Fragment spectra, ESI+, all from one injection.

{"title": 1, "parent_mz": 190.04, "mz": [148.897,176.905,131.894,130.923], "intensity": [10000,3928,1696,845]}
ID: Likely inorganic or metal-containing ion. This scan alone may not settle the call. RT = 12.2 min

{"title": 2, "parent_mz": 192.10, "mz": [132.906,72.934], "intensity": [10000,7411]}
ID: Likely inorganic or metal-containing ion. This scan alone may not settle the call. RT = 12.1 min

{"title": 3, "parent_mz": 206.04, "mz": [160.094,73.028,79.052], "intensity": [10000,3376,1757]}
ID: Likely inorganic or metal-containing ion. This scan alone may not settle the call. RT = 12.1 min

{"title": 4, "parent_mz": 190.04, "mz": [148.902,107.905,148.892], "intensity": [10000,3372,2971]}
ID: Likely inorganic or metal-containing ion. This scan alone may not settle the call. RT = 12.1 min

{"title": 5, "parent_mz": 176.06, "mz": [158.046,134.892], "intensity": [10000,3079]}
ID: Likely inorganic or metal-containing ion. This scan alone may not settle the call. RT = 11.9 min

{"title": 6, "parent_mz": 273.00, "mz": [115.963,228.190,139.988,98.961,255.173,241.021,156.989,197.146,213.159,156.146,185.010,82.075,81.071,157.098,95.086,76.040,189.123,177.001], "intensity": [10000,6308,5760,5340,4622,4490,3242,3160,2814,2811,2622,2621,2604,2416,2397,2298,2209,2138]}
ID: Unknown. RT = 12.1 min

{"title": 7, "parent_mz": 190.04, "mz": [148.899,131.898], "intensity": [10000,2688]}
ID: Likely inorganic or metal-containing ion. This scan alone may not settle the call. RT = 12.2 min

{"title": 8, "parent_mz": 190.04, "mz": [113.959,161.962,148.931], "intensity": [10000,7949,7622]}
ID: Likely inorganic or metal-containing ion. This scan alone may not settle the call. RT = 12.1 min

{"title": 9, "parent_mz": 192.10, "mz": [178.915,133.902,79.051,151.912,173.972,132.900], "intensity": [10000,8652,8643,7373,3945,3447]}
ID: Likely inorganic or metal-containing ion. This scan alone may not settle the call. RT = 11.8 min

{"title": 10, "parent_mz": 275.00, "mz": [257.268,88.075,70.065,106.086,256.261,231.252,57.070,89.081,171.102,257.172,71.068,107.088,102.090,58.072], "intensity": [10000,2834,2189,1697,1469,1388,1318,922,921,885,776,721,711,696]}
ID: Low-mass fragments fit 70.065 C4H8N+, 57.070 C4H9+. Possible markers: 70.065 (proline immonium). RT = 12.1 min

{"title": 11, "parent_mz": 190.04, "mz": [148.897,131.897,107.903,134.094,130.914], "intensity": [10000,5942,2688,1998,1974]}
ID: Likely inorganic or metal-containing ion. This scan alone may not settle the call. RT = 11.7 min

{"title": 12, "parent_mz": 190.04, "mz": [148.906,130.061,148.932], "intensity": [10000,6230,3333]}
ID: Likely inorganic or metal-containing ion. This scan alone may not settle the call. RT = 12.1 min

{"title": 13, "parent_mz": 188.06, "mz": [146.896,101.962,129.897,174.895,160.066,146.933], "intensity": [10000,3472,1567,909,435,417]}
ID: Likely inorganic or metal-containing ion. RT = 11.9 min

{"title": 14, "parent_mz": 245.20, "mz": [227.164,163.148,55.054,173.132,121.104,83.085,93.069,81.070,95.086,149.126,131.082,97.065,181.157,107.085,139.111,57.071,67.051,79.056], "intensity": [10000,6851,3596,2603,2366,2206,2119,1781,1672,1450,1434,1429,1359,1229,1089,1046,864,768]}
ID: Likely inorganic or metal-containing ion. This scan alone may not settle the call. RT = 12.0 min

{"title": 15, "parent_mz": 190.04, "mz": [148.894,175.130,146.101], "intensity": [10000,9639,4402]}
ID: Likely inorganic or metal-containing ion. This scan alone may not settle the call. RT = 12.0 min

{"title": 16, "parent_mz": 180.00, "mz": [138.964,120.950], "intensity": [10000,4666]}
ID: Likely inorganic or metal-containing ion. This scan alone may not settle the call. RT = 11.7 min

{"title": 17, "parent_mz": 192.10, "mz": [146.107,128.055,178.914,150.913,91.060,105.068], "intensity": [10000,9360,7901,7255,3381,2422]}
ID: Likely inorganic or metal-containing ion. This scan alone may not settle the call. RT = 12.2 min

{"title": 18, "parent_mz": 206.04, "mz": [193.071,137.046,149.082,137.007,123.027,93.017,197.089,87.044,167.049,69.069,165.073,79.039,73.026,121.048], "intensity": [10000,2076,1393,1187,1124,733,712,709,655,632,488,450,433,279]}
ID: Likely inorganic or metal-containing ion. This scan alone may not settle the call. RT = 12.1 min

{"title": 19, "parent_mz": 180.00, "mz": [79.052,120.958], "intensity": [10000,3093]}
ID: Likely inorganic or metal-containing ion. This scan alone may not settle the call. RT = 11.8 min

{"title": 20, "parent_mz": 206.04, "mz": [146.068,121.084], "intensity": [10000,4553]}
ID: Likely inorganic or metal-containing ion. This scan alone may not settle the call. RT = 12.2 min

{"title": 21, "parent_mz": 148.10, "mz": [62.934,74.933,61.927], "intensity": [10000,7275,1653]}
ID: Likely inorganic or metal-containing ion. This scan alone may not settle the call. RT = 12.1 min

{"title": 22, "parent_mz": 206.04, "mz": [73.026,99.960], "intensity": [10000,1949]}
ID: Likely inorganic or metal-containing ion. This scan alone may not settle the call. RT = 12.3 min

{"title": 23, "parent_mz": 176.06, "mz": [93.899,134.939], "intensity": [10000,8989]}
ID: Likely inorganic or metal-containing ion. This scan alone may not settle the call. RT = 12.2 min

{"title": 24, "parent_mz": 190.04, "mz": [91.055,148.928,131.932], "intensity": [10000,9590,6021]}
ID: Likely inorganic or metal-containing ion. This scan alone may not settle the call. RT = 11.8 min

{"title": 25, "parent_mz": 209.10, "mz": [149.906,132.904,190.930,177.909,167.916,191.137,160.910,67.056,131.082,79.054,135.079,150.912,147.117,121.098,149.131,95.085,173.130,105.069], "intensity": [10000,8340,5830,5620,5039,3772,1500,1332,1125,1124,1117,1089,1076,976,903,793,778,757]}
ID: Likely inorganic or metal-containing ion. RT = 12.0 min

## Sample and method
Sample origin: Mus musculus
Acquired on: ABI Sciex 5600 TripleTOF
Material: serum
Treatment: none (chow diet)
Genotype: wild type
This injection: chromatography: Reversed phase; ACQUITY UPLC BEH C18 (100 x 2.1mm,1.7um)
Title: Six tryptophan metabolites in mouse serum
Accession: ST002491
